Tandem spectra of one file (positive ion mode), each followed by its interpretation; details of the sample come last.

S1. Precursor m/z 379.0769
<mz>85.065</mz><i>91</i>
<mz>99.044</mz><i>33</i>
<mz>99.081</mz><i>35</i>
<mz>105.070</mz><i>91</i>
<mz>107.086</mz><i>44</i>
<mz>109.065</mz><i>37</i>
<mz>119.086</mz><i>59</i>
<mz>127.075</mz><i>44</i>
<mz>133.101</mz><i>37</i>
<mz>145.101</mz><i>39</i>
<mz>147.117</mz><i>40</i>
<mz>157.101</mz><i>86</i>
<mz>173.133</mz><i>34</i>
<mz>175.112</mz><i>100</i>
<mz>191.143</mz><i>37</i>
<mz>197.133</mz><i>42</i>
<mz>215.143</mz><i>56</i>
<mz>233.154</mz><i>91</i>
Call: Low-mass fragments fit 173.133 C13H17+, 157.101 C12H13+, 147.117 C11H15+, 145.101 C11H13+, 133.101 C10H13+, 127.075 C7H11O2+, 119.086 C9H11+, 109.065 C7H9O+, 107.086 C8H11+, 105.070 C8H9+, 99.081 C6H11O+, 99.044 C5H7O2+, 85.065 C5H9O+. Observed at 611 s.

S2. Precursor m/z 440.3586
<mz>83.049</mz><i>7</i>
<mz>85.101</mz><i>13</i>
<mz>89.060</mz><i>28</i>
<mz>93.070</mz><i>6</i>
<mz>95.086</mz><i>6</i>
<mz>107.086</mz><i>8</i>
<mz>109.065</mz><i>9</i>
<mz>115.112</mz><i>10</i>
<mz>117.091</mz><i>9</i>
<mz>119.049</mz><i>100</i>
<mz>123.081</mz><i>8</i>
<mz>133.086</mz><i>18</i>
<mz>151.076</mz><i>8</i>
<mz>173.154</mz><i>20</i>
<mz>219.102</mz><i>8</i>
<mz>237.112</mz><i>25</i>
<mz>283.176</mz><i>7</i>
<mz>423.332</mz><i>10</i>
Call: Likely formula C22H46O7 ([M+NH4]+, ion C22H50NO7+). Likely class: Organooxygen compounds. A better scan would help confirm this. Estimated probability 0.92. Observed at 610 s.
Candidates for C22H46O7 [M+NH4]+, with the chance of each: 41% CCCCCCCCCCOCCOCCOCCOCCOCCOCCO; 5% CC(C)CCCCCCCOCCOCCOCCOCCOCCOCCO; 54% other
Assigned peaks: 83.049 C5H7O+; 85.101 C6H13+; 89.060 C4H9O2+; 93.070 C7H9+; 95.086 C7H11+; 107.086 C8H11+; 109.065 C7H9O+; 115.112 C7H15O+; 117.091 C6H13O2+; 119.049 C8H7O+; 133.086 C6H13O3+; 151.076 C9H11O2+; 173.154 C10H21O2+; 283.176 C12H27O7+; 423.332 C22H47O7+ (loss of NH3)

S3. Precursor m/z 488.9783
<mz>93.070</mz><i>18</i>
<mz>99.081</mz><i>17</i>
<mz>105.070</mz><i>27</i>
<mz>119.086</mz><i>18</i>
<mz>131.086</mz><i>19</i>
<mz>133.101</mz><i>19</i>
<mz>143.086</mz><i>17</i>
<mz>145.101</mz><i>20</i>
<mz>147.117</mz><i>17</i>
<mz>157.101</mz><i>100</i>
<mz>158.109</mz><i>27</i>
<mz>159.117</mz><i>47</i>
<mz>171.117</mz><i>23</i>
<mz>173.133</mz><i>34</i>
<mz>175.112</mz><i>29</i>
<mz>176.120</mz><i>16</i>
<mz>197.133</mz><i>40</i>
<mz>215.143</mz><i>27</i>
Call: Low-mass fragments fit 173.133 C13H17+, 171.117 C13H15+, 159.117 C12H15+, 157.101 C12H13+, 147.117 C11H15+, 145.101 C11H13+, 143.086 C11H11+, 133.101 C10H13+, 131.086 C10H11+, 119.086 C9H11+, 105.070 C8H9+, 99.081 C6H11O+, 93.070 C7H9+. Observed at 609 s.

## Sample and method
Source given for the study: environmental samples
Mass spectrometer: Q Exactive
Study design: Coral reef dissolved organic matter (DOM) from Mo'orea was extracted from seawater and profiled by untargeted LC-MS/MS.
Material: seawater DOM (PPL extract)
Method: Q Exactive LC-MS/MS, PPL extract
Setting: coral reef, Mo'orea
Project: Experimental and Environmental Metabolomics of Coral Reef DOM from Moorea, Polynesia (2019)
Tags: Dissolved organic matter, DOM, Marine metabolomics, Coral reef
